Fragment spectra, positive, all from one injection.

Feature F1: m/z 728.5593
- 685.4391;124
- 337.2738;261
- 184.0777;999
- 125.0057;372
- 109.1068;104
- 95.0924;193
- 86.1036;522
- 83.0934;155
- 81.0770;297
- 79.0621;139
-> Composition C41H79NO7P+; not identified further. Elutes at 449 s.

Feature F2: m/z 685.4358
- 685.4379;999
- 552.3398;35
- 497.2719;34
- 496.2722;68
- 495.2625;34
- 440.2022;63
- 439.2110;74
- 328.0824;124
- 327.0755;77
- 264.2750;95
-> Composition C42H63NaO4P+; not identified further. Another ion of the same compound would help confirm this. Elutes at 416 s.

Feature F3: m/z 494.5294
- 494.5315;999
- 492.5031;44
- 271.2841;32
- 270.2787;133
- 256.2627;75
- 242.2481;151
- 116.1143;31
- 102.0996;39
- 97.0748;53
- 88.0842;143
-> Best ion formula, uncertain: C33H68NO+. Elutes at 430 s.

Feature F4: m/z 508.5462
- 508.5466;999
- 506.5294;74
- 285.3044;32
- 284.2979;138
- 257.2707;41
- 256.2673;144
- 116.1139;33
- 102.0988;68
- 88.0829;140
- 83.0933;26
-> Best ion formula, uncertain: C34H70NO+. Elutes at 439 s.

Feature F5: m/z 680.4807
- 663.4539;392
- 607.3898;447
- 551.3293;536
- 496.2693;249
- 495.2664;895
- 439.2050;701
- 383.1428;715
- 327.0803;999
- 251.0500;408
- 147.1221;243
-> Likely Tris(2,4-di-tert-butylphenyl)phosphate, CC(C)(C)c1ccc(OP(=O)(Oc2ccc(C(C)(C)C)cc2C(C)(C)C)Oc2ccc(C(C)(C)C)cc2C(C)(C)C)c(C(C)(C)C)c1 (C42H63O4P, [M+NH4]+). Class: Organic phosphoric acids and derivatives. Confidence 0.70. Elutes at 419 s.
Chance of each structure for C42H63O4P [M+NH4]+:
  Tris(2,4-di-tert-butylphenyl)phosphate, CC(C)(C)c1ccc(OP(=O)(Oc2ccc(C(C)(C)C)cc2C(C)(C)C)Oc2ccc(C(C)(C)C)cc2C(C)(C)C)c(C(C)(C)C)c1, p=70%
  something else, p=30%
Fragment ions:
  383.1428 C22H24O4P+
  439.2050 C26H32O4P+
  495.2664 C30H40O4P+ (loss of C12H27N)
  551.3293 C34H48O4P+ (loss of C8H19N)
  607.3898 C38H56O4P+ (loss of C4H11N)
  663.4539 C42H64O4P+ (loss of NH3)

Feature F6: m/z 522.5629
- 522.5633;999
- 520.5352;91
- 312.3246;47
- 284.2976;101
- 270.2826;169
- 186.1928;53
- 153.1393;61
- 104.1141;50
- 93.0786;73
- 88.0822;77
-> No annotation. Elutes at 452 s.

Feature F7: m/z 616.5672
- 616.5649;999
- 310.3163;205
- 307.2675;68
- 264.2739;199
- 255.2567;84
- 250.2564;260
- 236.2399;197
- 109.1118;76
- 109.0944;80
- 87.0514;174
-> Composition C38H75NNaO3+; not identified further. Another ion of the same compound would help confirm this. Elutes at 449 s.

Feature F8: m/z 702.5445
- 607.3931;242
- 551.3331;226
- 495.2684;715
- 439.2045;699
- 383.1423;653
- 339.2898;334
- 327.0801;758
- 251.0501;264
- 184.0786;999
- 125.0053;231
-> Best ion formula, uncertain: C39H77NO7P+. Some main peaks are unassigned, so the spectrum may be mixed. Elutes at 427 s.

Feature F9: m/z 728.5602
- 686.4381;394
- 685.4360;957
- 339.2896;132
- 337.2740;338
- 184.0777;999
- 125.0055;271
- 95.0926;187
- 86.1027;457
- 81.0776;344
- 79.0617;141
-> Composition C41H79NO7P+; not identified further. Some main peaks are unassigned, so the spectrum may be mixed. Elutes at 434 s.

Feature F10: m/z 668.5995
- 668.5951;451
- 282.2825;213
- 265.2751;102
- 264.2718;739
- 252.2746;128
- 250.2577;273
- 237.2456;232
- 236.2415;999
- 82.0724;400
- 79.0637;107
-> Best ion formula, uncertain: C42H79NNaO3+. Another ion of the same compound would help confirm this. Elutes at 424 s.

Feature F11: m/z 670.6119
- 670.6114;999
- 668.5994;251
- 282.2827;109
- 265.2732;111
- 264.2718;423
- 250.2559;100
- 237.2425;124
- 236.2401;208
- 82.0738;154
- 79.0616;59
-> Composition C42H81NNaO3+; not identified further. Another ion of the same compound would help confirm this. Elutes at 431 s.

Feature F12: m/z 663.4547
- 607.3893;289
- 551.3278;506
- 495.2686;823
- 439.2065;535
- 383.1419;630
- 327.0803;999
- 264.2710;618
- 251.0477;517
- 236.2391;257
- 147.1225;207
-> Likely formula C42H63O4P ([M+H]+, ion C42H64O4P+). Class: Organic phosphoric acids and derivatives. Confidence 0.82. Elutes at 420 s.
Chance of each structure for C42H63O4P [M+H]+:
  Tris(2,4-di-tert-butylphenyl)phosphate, CC(C)(C)c1ccc(OP(=O)(Oc2ccc(C(C)(C)C)cc2C(C)(C)C)Oc2ccc(C(C)(C)C)cc2C(C)(C)C)c(C(C)(C)C)c1, p=22%
  something else, p=78%
Fragment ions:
  251.0477 C12H12O4P+
  383.1419 C22H24O4P+
  439.2065 C26H32O4P+
  495.2686 C30H40O4P+ (loss of C12H24)
  551.3278 C34H48O4P+ (loss of C8H16)
  607.3893 C38H56O4P+ (loss of C4H8)

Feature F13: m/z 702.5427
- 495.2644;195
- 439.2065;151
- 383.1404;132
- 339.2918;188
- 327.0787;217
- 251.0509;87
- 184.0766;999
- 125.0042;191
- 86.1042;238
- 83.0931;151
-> Likely formula C39H76NO7P ([M+H]+, ion C39H77NO7P+). Class: Glycerophospholipids. Confidence 0.83. Elutes at 436 s.
Fragment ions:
  184.0766 C12H10NO+
  339.2918 C21H39O3+

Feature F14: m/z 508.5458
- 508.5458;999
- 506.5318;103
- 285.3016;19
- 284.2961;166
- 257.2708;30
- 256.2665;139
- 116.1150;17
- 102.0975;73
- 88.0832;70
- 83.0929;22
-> Likely formula C34H69NO ([M+H]+, ion C34H70NO+). Elutes at 437 s.

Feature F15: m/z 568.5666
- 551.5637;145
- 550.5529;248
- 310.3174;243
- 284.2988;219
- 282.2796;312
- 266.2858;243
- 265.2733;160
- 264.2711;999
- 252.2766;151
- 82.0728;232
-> Best ion formula, uncertain: C36H74NO3+. This scan alone may not settle the call. Elutes at 396 s.

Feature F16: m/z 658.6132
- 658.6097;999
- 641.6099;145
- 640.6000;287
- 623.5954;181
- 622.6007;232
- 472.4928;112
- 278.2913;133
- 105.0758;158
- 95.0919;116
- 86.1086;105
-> Unassigned. Elutes at 450 s.

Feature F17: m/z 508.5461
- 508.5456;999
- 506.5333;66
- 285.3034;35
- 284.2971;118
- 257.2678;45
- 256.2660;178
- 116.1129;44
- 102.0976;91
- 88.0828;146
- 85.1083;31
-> Best ion formula, uncertain: C34H70NO+. Elutes at 444 s.

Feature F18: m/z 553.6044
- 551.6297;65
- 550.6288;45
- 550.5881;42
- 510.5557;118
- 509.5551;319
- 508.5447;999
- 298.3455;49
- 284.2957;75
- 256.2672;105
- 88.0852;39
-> Best ion formula, uncertain: C36H77N2O+. Confidence 0.71. Elutes at 447 s.
Chance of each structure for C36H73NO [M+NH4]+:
  N-octadecyloctadecanamide, CCCCCCCCCCCCCCCCCCNC(=O)CCCCCCCCCCCCCCCCC, p=11%
  CCCCCCCCCCCCCCCCCCCCNC(=O)CCCCCCCCCCCCCCC (in silico), p=10%
  something else, p=79%
Fragment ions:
  284.2957 C18H38NO+
  508.5447 C34H70NO+ (loss of C2H7N)

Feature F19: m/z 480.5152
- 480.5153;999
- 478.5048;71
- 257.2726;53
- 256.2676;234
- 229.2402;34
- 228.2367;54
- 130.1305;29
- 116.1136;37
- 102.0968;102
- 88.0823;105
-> Best ion formula, uncertain: C32H66NO+. This scan alone may not settle the call. Elutes at 415 s.

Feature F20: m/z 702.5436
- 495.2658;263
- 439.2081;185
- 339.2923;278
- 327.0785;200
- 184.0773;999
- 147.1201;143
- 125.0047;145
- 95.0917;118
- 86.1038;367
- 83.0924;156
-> Best ion formula, uncertain: C39H77NO7P+. Elutes at 438 s.

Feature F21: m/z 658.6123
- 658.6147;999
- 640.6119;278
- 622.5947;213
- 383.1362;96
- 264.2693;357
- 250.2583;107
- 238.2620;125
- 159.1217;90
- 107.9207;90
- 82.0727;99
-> Best ion formula, uncertain: C41H81NNaO3+. Another ion of the same compound would help confirm this. Elutes at 449 s.

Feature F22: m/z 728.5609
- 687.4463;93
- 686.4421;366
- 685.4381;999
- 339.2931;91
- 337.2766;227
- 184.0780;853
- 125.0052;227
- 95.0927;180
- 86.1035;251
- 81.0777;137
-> Composition C41H79NO7P+; not identified further. Some main peaks are unassigned, so the spectrum may be mixed. Elutes at 432 s.

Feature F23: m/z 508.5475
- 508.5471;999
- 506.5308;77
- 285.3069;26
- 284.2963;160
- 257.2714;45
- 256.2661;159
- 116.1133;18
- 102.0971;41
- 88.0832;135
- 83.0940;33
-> Best ion formula, uncertain: C34H70NO+. Elutes at 456 s.

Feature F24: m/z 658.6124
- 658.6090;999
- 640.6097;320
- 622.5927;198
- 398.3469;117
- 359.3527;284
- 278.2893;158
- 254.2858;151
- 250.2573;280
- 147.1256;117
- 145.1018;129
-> Losses from the precursor: 2 H2O to 622.5927. Elutes at 448 s.

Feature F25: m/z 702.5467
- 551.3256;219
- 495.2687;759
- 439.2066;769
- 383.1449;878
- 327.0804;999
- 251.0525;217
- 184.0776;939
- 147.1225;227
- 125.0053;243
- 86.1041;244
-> Best ion formula, uncertain: C39H77NO7P+. Elutes at 425 s.

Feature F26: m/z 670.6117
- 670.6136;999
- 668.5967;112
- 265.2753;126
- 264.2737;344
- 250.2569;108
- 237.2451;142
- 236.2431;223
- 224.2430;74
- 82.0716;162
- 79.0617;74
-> Best ion formula, uncertain: C42H81NNaO3+. Elutes at 432 s.

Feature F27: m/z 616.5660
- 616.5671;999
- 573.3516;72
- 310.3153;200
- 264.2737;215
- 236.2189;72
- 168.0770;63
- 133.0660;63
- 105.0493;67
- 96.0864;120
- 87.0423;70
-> Composition C38H75NNaO3+; not identified further. Another ion of the same compound would help confirm this. Elutes at 451 s.

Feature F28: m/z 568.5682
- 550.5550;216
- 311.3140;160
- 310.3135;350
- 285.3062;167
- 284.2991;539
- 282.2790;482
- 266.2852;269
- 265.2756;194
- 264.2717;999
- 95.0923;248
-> Likely formula C36H73NO3 ([M+H]+, ion C36H74NO3+). Confidence 0.96. Elutes at 397 s.
Fragment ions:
  264.2717 C18H34N+
  266.2852 C18H36N+
  282.2790 C18H36NO+
  310.3135 C20H40NO+
  550.5550 C36H72NO2+ (loss of H2O)

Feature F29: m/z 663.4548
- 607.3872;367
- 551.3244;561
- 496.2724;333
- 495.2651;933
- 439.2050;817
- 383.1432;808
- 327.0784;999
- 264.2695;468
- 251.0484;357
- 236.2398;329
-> Likely formula C42H63O4P ([M+H]+, ion C42H64O4P+). Class: Organic phosphoric acids and derivatives. Confidence 0.81. Elutes at 421 s.
Chance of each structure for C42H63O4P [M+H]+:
  Tris(2,4-di-tert-butylphenyl)phosphate, CC(C)(C)c1ccc(OP(=O)(Oc2ccc(C(C)(C)C)cc2C(C)(C)C)Oc2ccc(C(C)(C)C)cc2C(C)(C)C)c(C(C)(C)C)c1, p=32%
  tris(2,6-ditert-butylphenyl) phosphate, CC(C)(C)c1cccc(C(C)(C)C)c1OP(=O)(Oc1c(C(C)(C)C)cccc1C(C)(C)C)Oc1c(C(C)(C)C)cccc1C(C)(C)C, p=3%
  tris(2,5-ditert-butylphenyl) phosphate, CC(C)(C)c1ccc(C(C)(C)C)c(OP(=O)(Oc2cc(C(C)(C)C)ccc2C(C)(C)C)Oc2cc(C(C)(C)C)ccc2C(C)(C)C)c1, p=3%
  something else, p=62%
Fragment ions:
  327.0784 C18H16O4P+
  383.1432 C22H24O4P+
  439.2050 C26H32O4P+
  495.2651 C30H40O4P+ (loss of C12H24)

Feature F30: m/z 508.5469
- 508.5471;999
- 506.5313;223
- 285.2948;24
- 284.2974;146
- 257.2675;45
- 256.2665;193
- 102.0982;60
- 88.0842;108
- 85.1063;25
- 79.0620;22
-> Best ion formula, uncertain: C34H70NO+. Elutes at 436 s.

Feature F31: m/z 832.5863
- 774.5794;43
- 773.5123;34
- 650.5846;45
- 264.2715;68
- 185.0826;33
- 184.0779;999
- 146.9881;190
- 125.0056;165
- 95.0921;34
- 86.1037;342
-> Likely formula C48H82NO8P ([M+H]+, ion C48H83NO8P+). Class: Glycerophospholipids. Confidence 0.98. Elutes at 406 s.
Fragment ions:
  184.0779 C12H10NO+
  264.2715 C18H34N+
  774.5794 C46H81NO6P+ (loss of C2H2O2)

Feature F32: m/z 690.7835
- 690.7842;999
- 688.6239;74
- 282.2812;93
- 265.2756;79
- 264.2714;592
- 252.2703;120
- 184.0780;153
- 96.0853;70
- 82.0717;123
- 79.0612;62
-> Ranked ion formulas (unconfirmed): C48H100N+ 0.10. Elutes at 454 s.

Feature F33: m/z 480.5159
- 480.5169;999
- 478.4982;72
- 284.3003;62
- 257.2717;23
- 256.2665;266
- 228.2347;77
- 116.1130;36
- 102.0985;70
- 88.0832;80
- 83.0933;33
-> Likely formula C32H65NO ([M+H]+, ion C32H66NO+). Elutes at 413 s.

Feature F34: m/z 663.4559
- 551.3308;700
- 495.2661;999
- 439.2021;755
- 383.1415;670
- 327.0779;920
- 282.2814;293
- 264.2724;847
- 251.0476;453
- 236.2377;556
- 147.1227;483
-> Likely formula C42H63O4P ([M+H]+, ion C42H64O4P+). Class: Organic phosphoric acids and derivatives. Confidence 0.74. Elutes at 418 s.
Chance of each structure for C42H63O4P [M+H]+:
  Tris(2,4-di-tert-butylphenyl)phosphate, CC(C)(C)c1ccc(OP(=O)(Oc2ccc(C(C)(C)C)cc2C(C)(C)C)Oc2ccc(C(C)(C)C)cc2C(C)(C)C)c(C(C)(C)C)c1, p=22%
  tris(2,6-ditert-butylphenyl) phosphate, CC(C)(C)c1cccc(C(C)(C)C)c1OP(=O)(Oc1c(C(C)(C)C)cccc1C(C)(C)C)Oc1c(C(C)(C)C)cccc1C(C)(C)C, p=4%
  something else, p=74%
Fragment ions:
  251.0476 C12H12O4P+
  327.0779 C18H16O4P+
  383.1415 C22H24O4P+
  439.2021 C26H32O4P+
  495.2661 C30H40O4P+ (loss of C12H24)
  551.3308 C34H48O4P+ (loss of C8H16)

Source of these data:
Sample origin: Mus musculus
Mass spectrometer: impact
Sample: extract: organic (dichloromethane:methanol 3:1); material: ear tissue, lesion site or matched center; time: 8 weeks post-infection; treatment: Leishmania major infection
Study: Leishmania major ear infection Apr 2017
